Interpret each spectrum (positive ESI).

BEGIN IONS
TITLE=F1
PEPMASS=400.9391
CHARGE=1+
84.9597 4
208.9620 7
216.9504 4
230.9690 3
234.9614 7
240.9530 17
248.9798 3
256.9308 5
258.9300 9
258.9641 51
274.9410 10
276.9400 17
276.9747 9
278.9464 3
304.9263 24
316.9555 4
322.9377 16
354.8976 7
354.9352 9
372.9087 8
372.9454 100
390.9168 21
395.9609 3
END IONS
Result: Reads as inorganic or metal-containing ion. (p = 0.80). Observed at 0.6 min.

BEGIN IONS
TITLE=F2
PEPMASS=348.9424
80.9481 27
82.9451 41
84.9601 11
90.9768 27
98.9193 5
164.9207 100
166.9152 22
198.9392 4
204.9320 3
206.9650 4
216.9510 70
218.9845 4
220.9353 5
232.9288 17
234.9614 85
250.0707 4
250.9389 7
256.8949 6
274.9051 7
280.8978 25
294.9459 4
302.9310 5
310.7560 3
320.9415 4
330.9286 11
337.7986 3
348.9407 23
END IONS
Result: Reads as inorganic or metal-containing ion. (p = 0.65). Observed at 0.6 min.

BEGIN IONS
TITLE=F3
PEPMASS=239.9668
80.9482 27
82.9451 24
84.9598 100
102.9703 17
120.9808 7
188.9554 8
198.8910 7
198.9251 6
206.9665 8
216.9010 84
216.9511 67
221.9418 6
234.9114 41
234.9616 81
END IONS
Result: Reads as inorganic or metal-containing ion. (p = 0.80). Observed at 0.6 min.

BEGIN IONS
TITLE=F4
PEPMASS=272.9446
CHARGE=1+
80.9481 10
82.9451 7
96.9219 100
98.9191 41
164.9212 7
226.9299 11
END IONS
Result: Reads as inorganic or metal-containing ion. (p = 0.80). Observed at 0.6 min.

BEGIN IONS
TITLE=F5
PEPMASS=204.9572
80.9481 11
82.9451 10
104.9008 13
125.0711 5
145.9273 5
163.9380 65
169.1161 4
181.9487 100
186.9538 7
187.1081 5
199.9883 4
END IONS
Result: Reads as inorganic or metal-containing ion. (p = 0.80). Observed at 0.6 min.

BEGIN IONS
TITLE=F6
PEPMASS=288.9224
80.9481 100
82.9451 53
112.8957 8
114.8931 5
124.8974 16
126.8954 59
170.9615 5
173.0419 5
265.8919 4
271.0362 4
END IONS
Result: Reads as inorganic or metal-containing ion. (p = 0.80). Observed at 0.6 min.

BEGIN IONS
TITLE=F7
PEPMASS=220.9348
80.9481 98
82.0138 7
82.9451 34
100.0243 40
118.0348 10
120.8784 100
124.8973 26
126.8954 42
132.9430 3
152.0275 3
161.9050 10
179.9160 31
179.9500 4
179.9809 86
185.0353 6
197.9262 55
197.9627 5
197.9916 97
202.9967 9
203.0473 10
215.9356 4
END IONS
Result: Reads as inorganic or metal-containing ion. (p = 0.80). Observed at 0.6 min.

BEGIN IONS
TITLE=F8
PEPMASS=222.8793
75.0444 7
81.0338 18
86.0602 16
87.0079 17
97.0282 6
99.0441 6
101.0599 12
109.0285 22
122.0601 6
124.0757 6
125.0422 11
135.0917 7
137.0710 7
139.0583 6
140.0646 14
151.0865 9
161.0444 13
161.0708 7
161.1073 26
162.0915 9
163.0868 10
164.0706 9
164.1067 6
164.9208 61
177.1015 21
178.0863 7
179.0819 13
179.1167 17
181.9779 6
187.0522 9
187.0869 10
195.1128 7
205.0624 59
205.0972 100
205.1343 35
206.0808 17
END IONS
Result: No confident match or formula. Observed at 0.6 min.

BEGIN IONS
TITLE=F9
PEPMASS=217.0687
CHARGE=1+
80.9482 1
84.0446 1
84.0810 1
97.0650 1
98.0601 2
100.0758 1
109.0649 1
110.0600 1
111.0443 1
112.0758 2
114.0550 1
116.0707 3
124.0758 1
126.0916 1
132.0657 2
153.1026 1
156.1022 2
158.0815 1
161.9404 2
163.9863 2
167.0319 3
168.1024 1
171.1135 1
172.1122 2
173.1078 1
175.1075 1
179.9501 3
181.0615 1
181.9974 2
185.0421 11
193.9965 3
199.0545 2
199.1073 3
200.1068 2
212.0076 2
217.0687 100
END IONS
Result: Reads as inorganic or metal-containing ion. A better scan would help confirm this. (p = 0.78). Observed at 0.7 min.

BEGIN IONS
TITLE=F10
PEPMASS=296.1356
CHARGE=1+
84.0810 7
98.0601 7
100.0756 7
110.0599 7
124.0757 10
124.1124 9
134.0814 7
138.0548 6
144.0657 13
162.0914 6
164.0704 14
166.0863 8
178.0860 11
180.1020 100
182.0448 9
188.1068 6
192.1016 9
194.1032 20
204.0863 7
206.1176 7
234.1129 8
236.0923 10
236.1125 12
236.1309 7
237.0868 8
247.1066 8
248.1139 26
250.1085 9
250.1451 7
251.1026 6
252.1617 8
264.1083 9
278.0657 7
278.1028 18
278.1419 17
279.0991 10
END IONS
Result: By mass alone: 144.0657 C6H10NO3+, 124.1124 C8H14N+, 124.0757 C7H10NO+, 100.0756 C5H10NO+, 84.0810 C5H10N+. Observed at 0.7 min.

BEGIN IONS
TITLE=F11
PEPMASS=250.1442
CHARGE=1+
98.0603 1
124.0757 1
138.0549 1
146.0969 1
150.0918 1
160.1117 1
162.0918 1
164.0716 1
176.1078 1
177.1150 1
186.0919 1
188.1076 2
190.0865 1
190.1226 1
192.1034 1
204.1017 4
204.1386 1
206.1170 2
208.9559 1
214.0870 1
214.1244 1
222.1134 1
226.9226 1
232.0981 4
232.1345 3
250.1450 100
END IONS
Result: Fragments: 206.1170 C12H16NO2+, 204.1017 C12H14NO2+, 188.1076 C12H14NO+. Composition C14H20NO3+; not identified further. (p = 1.00). Observed at 0.7 min.

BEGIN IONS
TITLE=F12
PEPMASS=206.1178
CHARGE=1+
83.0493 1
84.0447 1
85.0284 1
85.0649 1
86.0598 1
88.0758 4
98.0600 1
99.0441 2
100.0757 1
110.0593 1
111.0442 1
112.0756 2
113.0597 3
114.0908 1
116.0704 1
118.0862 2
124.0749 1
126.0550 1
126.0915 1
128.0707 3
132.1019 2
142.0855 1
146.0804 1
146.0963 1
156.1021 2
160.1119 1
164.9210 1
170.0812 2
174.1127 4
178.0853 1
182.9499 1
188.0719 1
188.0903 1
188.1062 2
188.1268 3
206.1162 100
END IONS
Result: Precursor loses H2O to 188.1062, CH2O2 to 160.1119, C2H4O2 to 146.0963, C6H6 to 128.0707. By mass alone: 128.0707 C6H10NO2+, 113.0597 C6H9O2+, 112.0756 C6H10NO+, 99.0441 C5H7O2+, 88.0758 C4H10NO+. Observed at 0.7 min.

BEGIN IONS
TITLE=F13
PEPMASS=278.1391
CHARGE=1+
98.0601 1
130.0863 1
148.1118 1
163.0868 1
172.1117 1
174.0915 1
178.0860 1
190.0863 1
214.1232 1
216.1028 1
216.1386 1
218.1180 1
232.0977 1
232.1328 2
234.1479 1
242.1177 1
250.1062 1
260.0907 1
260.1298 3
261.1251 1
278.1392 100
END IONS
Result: Fragments: 232.1328 C14H18NO2+, 218.1180 C13H16NO2+, 216.1386 C14H18NO+, 214.1232 C14H16NO+. Tentative composition C15H20NO4+. (p = 0.80). Observed at 0.7 min.

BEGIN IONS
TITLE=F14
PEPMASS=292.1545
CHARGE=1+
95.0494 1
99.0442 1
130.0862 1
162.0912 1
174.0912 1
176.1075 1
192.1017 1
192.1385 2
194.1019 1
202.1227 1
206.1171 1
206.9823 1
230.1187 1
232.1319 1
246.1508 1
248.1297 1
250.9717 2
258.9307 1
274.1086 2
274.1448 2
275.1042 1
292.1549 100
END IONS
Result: Fragment formulas: 274.1448 C16H20NO3+, 192.1385 C12H18NO+, 192.1017 C11H14NO2+. Tentative composition C16H22NO4+. (p = 0.87). Observed at 0.7 min.

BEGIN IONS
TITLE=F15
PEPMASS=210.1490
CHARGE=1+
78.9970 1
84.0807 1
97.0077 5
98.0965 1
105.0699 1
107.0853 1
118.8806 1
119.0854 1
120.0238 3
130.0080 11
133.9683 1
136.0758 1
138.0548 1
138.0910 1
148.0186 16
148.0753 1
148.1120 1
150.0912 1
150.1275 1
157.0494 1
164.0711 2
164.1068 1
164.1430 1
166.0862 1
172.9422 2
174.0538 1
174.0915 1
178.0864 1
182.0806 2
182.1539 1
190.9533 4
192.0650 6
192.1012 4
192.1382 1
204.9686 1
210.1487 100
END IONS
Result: Assigned ions: 166.0862 C9H12NO2+, 150.1275 C10H16N+, 107.0853 C8H11+. Tentative composition C12H20NO2+. Observed at 0.7 min.

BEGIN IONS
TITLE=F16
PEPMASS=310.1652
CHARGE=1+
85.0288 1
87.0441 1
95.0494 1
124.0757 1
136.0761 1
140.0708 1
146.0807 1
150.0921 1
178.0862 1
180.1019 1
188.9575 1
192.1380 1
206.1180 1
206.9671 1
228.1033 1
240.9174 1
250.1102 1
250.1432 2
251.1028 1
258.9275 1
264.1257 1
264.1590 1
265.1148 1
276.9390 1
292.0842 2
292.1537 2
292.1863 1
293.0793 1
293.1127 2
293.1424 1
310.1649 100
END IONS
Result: Assigned ions: 292.1537 C16H22NO4+, 250.1432 C14H20NO3+. Tentative composition C16H24NO5+. (p = 0.67). Observed at 0.7 min.

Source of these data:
Source given for the study: environmental samples
Mass spectrometer: Q Exactive
Extract: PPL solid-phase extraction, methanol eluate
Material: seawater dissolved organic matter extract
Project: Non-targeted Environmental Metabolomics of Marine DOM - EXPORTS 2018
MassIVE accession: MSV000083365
